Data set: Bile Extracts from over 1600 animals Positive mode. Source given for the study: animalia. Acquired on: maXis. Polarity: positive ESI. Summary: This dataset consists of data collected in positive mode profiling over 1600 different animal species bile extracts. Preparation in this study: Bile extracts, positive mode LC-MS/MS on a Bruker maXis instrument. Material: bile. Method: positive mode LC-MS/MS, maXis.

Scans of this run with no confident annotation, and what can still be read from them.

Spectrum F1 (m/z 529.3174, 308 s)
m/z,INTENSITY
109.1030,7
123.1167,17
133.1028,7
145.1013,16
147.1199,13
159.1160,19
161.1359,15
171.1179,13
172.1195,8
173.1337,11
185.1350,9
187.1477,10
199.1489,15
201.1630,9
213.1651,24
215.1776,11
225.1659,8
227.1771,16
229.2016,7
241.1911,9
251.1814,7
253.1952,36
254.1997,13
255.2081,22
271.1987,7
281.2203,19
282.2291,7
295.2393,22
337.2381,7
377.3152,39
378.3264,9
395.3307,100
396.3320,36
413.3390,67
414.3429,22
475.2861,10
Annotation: Composition C28H49O7S+; not identified further. Another ion of the same compound would help confirm this.

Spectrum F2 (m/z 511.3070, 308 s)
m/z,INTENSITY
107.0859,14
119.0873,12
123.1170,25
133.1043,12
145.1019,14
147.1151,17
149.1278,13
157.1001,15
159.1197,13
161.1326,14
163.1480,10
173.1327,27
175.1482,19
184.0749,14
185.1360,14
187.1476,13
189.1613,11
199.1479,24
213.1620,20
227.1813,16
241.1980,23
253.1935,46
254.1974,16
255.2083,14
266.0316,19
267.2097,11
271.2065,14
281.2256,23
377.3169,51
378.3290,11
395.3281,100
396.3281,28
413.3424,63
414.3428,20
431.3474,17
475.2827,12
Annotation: C28H47O6S+; most likely C28H50O8S as [M+H-2H2O]+. No structure assigned. Class: Steroids and steroid derivatives. Confidence 0.78.
Ranked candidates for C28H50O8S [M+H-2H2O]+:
  11% CC(CCC(C)C(C)(O)COS(=O)(=O)O)C1CCC2C3C(O)CC4CC(O)CCC4(C)C3CC(O)C12C (in silico)
  89% other

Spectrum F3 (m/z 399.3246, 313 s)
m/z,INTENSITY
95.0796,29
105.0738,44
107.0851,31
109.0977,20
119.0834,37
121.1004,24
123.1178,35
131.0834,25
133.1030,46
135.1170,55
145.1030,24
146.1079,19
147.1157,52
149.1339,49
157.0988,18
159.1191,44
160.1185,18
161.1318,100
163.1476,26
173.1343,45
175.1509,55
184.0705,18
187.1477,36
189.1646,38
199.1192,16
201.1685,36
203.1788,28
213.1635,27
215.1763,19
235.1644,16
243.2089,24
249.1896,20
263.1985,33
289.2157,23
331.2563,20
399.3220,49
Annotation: Composition C27H43O2+; not identified further.

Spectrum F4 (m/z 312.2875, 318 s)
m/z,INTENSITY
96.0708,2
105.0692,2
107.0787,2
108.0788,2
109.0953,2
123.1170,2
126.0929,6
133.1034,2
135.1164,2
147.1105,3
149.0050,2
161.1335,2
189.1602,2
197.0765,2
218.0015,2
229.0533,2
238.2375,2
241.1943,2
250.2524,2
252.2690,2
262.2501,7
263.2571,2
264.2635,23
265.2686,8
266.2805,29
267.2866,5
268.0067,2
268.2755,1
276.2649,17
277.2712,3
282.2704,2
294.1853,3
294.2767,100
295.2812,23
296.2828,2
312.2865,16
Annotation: Precursor loses H2O to 294.2767. Composition C19H38NO2+; not identified further. This scan alone may not settle the call. Confidence 0.97.

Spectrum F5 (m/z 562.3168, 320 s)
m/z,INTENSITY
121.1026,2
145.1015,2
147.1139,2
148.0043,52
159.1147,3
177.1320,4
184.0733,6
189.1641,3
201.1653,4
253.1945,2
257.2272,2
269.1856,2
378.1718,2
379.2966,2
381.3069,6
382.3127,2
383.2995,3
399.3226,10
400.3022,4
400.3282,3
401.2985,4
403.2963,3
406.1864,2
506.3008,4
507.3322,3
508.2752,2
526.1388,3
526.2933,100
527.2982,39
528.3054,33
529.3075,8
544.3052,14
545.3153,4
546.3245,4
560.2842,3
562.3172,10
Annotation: Precursor loses H2O to 544.3052, 2 H2O to 526.2933. Main product ions: 544.3052 C29H47NNaO5S+, 148.0043 C2H7NNaO3S+. Best ion formula, uncertain: C29H49NNaO6S+. Class: Steroids and steroid derivatives. Confidence 0.61.
Ranked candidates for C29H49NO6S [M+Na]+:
  7% CC(=CCCC(C)C1CCC2C3C(O)CC4CC(O)CCC4(C)C3CCC12C)C(=O)NCCS(=O)(=O)O (in silico)
  5% CCC1C(=O)C2C3CCC(C(C)CC(C)C(=O)NCCS(=O)(=O)O)C3(C)CCC2C2(C)CCC(O)CC12
  88% other

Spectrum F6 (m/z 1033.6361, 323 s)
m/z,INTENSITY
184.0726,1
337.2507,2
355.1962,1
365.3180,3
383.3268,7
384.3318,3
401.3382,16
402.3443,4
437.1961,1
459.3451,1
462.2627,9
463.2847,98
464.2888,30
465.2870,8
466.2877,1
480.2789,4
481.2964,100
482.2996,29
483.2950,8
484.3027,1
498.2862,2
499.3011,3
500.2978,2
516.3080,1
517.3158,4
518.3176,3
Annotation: Best ion formula, uncertain: C54H97O14S2+. Class: Steroids and steroid derivatives. Confidence 0.83.

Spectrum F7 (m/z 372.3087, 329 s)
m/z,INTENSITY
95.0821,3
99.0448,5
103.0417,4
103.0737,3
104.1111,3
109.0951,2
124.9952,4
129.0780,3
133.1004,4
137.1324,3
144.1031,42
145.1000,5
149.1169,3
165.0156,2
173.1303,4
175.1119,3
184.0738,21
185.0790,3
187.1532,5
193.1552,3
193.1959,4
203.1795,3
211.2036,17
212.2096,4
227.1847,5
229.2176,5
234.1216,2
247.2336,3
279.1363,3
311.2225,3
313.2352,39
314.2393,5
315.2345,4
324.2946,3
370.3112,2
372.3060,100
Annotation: Precursor loses C3H9N to 313.2352. Low-mass fragments fit 137.1324 C10H17+, 133.1004 C10H13+, 99.0448 C5H7O2+. No confident formula. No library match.

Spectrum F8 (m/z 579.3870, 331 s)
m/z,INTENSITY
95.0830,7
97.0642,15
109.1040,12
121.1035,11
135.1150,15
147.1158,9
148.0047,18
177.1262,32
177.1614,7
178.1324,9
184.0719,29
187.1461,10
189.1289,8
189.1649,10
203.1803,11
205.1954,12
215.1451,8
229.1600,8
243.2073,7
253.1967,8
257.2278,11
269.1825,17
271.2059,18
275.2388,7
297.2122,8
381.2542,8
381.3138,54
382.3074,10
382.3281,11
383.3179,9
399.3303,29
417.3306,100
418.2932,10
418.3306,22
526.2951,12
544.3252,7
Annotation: Assigned ions: 381.3138 C27H41O+, 271.2059 C19H27O+, 177.1262 C12H17O+, 97.0642 C6H9O+. Best ion formula, uncertain: C33H55O8+. Class: Steroids and steroid derivatives. Confidence 0.86.

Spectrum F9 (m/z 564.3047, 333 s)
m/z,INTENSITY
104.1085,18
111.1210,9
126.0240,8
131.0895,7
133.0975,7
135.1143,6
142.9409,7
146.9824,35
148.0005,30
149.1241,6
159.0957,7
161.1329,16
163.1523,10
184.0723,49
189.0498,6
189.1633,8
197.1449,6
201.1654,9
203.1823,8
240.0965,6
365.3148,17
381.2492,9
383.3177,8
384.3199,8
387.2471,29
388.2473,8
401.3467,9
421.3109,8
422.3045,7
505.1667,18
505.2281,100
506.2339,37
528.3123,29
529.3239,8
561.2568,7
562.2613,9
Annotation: Tentatively the lipid LPC 20:5 (C28H48NO7P, [M+Na]+). Confidence 0.58.

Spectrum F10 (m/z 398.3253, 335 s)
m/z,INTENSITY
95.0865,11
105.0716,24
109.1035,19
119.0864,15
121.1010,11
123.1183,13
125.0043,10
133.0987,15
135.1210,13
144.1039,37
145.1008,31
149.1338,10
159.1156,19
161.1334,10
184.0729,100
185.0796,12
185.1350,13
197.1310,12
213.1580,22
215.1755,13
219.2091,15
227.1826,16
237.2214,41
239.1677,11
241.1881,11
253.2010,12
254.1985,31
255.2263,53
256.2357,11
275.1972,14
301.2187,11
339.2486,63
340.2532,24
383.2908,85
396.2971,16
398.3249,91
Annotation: Low-mass fragments fit 145.1008 C11H13+, 119.0864 C9H11+, 95.0865 C7H11+. No confident formula. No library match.

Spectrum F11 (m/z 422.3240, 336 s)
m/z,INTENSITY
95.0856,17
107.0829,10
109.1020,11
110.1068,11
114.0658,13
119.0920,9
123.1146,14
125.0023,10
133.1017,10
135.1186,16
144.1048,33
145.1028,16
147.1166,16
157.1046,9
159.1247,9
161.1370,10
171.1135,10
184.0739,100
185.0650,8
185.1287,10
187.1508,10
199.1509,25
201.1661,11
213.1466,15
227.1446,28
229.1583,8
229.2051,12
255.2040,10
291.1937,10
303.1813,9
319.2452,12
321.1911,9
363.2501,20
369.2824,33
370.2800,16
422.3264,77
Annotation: Precursor loses C3H9N to 363.2501. Low-mass fragments fit 147.1166 C11H15+, 109.1020 C8H13+, 95.0856 C7H11+. No confident formula. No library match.

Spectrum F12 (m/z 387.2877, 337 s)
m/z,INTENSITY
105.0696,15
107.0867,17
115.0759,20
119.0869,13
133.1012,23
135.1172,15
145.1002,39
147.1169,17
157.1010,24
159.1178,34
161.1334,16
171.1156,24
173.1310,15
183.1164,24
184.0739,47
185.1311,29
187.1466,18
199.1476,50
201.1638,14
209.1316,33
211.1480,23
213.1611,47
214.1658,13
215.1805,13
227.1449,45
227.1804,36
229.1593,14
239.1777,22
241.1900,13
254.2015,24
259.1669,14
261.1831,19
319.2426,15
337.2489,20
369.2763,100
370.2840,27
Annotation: Precursor loses H2O to 369.2763. Low-mass fragments fit 157.1010 C12H13+, 133.1012 C10H13+, 115.0759 C6H11O2+. No confident formula. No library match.

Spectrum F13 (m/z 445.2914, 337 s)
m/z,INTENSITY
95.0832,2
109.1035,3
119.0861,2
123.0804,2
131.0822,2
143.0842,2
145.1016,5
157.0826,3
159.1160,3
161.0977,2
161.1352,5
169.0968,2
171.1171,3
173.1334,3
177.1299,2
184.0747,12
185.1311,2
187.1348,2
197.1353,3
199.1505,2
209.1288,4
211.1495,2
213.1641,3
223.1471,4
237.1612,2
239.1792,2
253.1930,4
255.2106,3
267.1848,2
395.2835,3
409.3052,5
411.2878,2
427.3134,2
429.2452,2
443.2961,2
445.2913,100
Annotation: Low-mass fragments fit 171.1171 C13H15+, 159.1160 C12H15+, 145.1016 C11H13+. No confident formula. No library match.

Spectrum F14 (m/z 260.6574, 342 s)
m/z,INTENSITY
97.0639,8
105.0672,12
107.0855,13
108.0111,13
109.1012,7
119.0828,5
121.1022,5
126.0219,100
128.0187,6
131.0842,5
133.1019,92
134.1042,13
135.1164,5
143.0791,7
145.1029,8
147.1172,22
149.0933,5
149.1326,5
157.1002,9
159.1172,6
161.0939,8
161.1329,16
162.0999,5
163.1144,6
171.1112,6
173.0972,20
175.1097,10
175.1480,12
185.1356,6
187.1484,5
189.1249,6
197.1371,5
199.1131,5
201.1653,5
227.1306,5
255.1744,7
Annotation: No confident formula. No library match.

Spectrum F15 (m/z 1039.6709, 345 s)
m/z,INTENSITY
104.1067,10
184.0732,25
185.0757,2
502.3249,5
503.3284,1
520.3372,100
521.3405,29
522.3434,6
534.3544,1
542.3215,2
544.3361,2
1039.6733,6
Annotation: Best ion formula, uncertain: C52H101N2O14P2+. Some main peaks are unassigned, so the spectrum may be mixed.

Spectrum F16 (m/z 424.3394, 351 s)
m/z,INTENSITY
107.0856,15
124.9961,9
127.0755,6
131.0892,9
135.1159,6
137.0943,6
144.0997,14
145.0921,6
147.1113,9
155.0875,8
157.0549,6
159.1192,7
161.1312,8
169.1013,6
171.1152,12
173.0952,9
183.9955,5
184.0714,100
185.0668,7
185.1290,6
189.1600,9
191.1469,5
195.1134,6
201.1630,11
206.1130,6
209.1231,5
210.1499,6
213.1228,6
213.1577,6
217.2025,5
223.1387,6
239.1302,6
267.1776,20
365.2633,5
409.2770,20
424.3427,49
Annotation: Low-mass fragments fit 169.1013 C13H13+, 147.1113 C6H15N2O2+, 107.0856 C8H11+. No confident formula. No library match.
